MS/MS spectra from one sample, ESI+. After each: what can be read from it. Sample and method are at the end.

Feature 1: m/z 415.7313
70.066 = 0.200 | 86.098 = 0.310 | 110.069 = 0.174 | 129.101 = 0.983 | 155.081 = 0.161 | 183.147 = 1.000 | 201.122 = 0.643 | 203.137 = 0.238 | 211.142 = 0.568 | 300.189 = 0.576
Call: No confident formula. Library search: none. It comes off at 3.5 min.

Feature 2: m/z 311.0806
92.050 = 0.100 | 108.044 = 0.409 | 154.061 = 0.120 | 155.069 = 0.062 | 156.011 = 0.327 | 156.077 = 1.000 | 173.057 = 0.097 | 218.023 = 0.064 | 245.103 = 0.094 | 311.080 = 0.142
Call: [M+H]+ of C12H14N4O4S, probably Sulfadimethoxine, COc1cc(NS(=O)(=O)c2ccc(N)cc2)nc(OC)n1. Likely class: Benzene and substituted derivatives. (p = 0.79). It comes off at 4.3 min.
Assigned peaks: m/z 311.080 precursor; m/z 218.023 C6H8N3O4S+; m/z 156.077 C6H10N3O2+; m/z 156.011 C6H6NO2S+; m/z 154.061 C6H8N3O2+; m/z 108.044 C6H6NO+; m/z 92.050 C6H6N+
Ranked candidates for C12H14N4O4S [M+H]+: Sulfadimethoxine, COc1cc(NS(=O)(=O)c2ccc(N)cc2)nc(OC)n1, p=79%; sulphamoprine, COc1cc(OC)nc(NS(=O)(=O)c2ccc(N)cc2)n1, p=9%; Sulfadoxine, COc1ncnc(NS(=O)(=O)c2ccc(N)cc2)c1OC, p=5%; not listed, p=7%

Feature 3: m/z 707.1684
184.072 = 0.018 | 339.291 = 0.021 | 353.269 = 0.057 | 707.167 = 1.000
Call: Likely siloxane background ion. A better scan would help confirm this. (p = 0.93). It comes off at 10.0 min.

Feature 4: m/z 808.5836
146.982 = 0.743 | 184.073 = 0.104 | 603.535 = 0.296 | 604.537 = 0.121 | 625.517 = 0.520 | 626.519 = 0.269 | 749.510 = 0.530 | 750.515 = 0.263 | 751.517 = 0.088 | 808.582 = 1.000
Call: C44H84NNaO8P+; most likely C44H84NO8P as [M+Na]+. No structure assigned. Likely class: Glycerophospholipids. (p = 0.71). It comes off at 9.0 min.
Assigned peaks: m/z 808.582 precursor; m/z 749.510 C41H75NaO8P+; m/z 146.982 C2H5NaO4P+

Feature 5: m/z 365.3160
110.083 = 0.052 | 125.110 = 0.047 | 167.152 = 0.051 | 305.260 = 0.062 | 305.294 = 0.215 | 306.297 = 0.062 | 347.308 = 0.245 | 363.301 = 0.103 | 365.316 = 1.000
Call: The ion is C22H41N2O2+. A better scan would help confirm this. It comes off at 7.1 min.

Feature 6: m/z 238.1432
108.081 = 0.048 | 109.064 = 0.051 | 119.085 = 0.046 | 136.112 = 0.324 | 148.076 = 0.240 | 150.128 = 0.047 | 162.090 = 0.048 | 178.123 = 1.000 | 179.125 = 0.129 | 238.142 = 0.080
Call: C13H20NO3+; most likely C13H19NO3 as [M+H]+. No structure assigned. (p = 0.85). It comes off at 5.4 min.
Assigned peaks: m/z 238.142 precursor; m/z 178.123 C11H16NO+; m/z 150.128 C10H16N+; m/z 148.076 C9H10NO+; m/z 136.112 C9H14N+; m/z 119.085 C9H11+; m/z 109.064 C7H9O+; m/z 108.081 C7H10N+

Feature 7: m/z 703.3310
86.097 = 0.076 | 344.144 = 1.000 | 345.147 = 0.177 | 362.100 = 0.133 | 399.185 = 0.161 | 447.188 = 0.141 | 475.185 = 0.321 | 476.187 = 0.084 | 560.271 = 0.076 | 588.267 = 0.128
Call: C30H51N6O11S+; most likely C30H50N6O11S as [M+H]+. No structure assigned. (p = 0.81). It comes off at 3.9 min.
Assigned peaks: m/z 588.267 C28H38N5O9+; m/z 560.271 C27H38N5O8+; m/z 86.097 C5H12N+

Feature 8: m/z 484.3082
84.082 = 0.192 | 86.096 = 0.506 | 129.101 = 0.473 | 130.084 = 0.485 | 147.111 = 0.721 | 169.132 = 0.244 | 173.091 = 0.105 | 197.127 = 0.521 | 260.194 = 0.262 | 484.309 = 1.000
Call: Low-mass fragments fit 86.096 C5H12N+. No confident formula. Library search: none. It comes off at 3.5 min.

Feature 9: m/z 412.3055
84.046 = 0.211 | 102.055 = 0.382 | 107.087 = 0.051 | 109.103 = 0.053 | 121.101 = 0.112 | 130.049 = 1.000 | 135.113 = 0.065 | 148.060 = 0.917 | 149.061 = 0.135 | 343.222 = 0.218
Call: Tentatively the lipid FA 18:1 amide of glutamic acid (C23H41NO5, [M+H]+). (p = 0.52). It comes off at 7.8 min.
Assigned peaks: m/z 148.060 C5H10NO4+; m/z 130.049 C5H8NO3+; m/z 121.101 C9H13+; m/z 107.087 C8H11+; m/z 102.055 C4H8NO2+

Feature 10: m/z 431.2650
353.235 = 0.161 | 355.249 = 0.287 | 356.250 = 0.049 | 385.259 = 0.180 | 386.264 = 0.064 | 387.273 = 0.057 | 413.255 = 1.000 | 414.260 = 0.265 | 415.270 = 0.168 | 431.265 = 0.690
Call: Tentative composition C23H35N4O4+. (p = 0.62). It comes off at 7.4 min.
Assigned peaks: m/z 431.265 precursor; m/z 413.255 C23H33N4O3+; m/z 385.259 C22H33N4O2+; m/z 355.249 C21H31N4O+; m/z 353.235 C21H29N4O+

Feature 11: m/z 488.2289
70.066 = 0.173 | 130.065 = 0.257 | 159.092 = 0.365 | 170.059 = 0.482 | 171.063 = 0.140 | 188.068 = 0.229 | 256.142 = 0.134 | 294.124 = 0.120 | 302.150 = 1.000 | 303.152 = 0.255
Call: [M+H]+ of C27H29N5O4; probably NC(Cc1c[nH]c2ccccc12)C(=O)N1CCCC1C(=O)NC(Cc1c[nH]c2ccccc12)C(=O)O or a near isomer. (p = 0.73). It comes off at 4.4 min.
Assigned peaks: m/z 302.150 C16H20N3O3+; m/z 294.124 C17H16N3O2+; m/z 256.142 C12H20N2O4+•; m/z 170.059 C11H8NO+; m/z 159.092 C10H11N2+; m/z 130.065 C9H8N+
Ranked candidates for C27H29N5O4 [M+H]+: NC(Cc1c[nH]c2ccccc12)C(=O)N1CCCC1C(=O)NC(Cc1c[nH]c2ccccc12)C(=O)O, p=73%; not listed, p=27%

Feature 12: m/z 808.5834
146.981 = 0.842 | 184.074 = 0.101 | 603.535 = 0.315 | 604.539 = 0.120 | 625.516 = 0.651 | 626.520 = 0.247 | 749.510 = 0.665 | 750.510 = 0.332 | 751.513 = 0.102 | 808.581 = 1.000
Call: C44H84NNaO8P+; most likely C44H84NO8P as [M+Na]+. No structure assigned. Likely class: Glycerophospholipids. (p = 0.70). It comes off at 9.1 min.
Assigned peaks: m/z 808.581 precursor; m/z 749.510 C41H75NaO8P+; m/z 146.981 C2H5NaO4P+

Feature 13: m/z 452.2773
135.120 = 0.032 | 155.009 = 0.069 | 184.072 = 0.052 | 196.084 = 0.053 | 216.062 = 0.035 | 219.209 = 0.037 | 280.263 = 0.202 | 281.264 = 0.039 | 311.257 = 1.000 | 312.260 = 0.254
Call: The ion is C21H43NO7P+. It comes off at 6.5 min.

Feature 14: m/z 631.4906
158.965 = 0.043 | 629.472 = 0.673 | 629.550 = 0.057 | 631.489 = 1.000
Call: The ion is C37H68NaO6+. A better scan would help confirm this. It comes off at 10.7 min.

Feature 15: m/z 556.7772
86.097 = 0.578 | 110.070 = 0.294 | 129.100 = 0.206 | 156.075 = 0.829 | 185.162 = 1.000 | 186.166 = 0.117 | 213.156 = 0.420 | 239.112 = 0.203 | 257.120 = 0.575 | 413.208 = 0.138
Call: Low-mass fragments fit 86.097 C5H12N+. No confident formula. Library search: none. It comes off at 3.4 min.

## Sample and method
Source given for the study: food metagenome
MS platform: maXis
Extract: ethanol-water (19:1)
Material: ground meat
Method: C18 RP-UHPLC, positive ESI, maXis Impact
Strain: conventional ground beef
Study: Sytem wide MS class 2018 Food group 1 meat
